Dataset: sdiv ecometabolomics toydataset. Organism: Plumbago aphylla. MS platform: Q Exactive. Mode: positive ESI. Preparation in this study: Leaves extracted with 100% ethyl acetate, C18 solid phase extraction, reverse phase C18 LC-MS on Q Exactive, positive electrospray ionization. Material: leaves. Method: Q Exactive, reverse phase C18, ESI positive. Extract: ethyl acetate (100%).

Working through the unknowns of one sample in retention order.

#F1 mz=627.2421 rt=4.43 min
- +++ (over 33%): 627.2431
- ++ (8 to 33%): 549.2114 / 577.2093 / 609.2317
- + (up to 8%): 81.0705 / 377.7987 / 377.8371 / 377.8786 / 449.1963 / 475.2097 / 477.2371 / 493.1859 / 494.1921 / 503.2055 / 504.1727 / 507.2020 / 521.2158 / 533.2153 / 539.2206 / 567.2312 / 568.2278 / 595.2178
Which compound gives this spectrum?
Mass differences fit H2O to 609.2317, CH4O to 595.2178. C34H35N4O8+; most likely C34H34N4O8 as [M+H]+. No structure assigned. Class: Tetrapyrroles and derivatives. Estimated probability 0.89.

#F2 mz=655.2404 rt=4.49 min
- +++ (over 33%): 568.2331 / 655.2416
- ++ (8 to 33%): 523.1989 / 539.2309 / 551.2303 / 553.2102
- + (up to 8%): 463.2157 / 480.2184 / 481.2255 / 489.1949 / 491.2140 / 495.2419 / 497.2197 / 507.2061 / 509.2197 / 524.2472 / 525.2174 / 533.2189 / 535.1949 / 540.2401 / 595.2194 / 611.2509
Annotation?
Mass differences fit C5H8O4 to 523.1989. Candidate ion formulas, none certain: C34H39O13+ 0.42. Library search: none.

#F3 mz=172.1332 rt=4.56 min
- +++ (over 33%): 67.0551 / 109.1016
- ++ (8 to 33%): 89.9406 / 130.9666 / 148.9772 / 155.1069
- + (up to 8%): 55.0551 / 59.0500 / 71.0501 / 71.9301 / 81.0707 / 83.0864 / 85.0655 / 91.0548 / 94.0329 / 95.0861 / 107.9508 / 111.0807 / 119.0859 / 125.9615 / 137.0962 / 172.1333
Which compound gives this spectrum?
Mass differences fit NH3 to 155.1069. C9H18NO2+; most likely C9H14O2 as [M+NH4]+. No structure assigned. Estimated probability 0.89.

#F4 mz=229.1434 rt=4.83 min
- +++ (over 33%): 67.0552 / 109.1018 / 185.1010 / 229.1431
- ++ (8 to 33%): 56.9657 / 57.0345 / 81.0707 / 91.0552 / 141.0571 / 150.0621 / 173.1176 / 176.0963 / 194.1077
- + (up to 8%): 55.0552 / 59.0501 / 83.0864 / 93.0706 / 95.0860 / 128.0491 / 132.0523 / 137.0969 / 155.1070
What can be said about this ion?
Best ion formula, uncertain: C12H21O4+. Estimated probability 0.80.

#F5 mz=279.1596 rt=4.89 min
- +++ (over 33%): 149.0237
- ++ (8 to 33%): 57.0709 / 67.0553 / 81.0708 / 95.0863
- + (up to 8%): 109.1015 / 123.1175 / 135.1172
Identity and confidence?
Tentatively Dibutyl phthalate, CCCCOC(=O)c1ccccc1C(=O)OCCCC or a related isomer (C16H22O4, [M+H]+). Estimated probability 0.66.
Structure candidates for C16H22O4 [M+H]+, most likely first: Dibutyl phthalate, CCCCOC(=O)c1ccccc1C(=O)OCCCC (0.66); Diisobutyl phthalate, CC(C)COC(=O)c1ccccc1C(=O)OCC(C)C (0.08); other (0.26)

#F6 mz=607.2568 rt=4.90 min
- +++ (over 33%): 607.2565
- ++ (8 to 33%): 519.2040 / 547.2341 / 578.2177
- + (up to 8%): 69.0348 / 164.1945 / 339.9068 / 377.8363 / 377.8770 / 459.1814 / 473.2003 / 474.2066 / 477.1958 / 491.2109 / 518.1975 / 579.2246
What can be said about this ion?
Small ions: 69.0348 C4H5O+. Candidate ion formulas, none certain: C34H39O10+ 0.09. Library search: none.

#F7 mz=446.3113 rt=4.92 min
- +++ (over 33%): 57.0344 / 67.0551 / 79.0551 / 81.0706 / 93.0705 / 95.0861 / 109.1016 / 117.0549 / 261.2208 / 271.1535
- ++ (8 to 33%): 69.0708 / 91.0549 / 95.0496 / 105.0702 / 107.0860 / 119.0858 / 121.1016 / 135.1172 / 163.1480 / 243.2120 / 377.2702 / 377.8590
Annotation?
C23H44NO7+; most likely C23H40O7 as [M+NH4]+. No structure assigned. Estimated probability 0.77.

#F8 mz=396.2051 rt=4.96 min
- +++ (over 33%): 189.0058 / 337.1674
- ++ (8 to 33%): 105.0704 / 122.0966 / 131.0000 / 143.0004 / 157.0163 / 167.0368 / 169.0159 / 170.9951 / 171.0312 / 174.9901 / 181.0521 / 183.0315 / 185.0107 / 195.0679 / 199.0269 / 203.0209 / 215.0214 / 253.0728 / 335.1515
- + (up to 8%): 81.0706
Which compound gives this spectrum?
Small ions: 122.0966 C8H12N+, 105.0704 C8H9+, 81.0706 C6H9+. No confident formula. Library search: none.
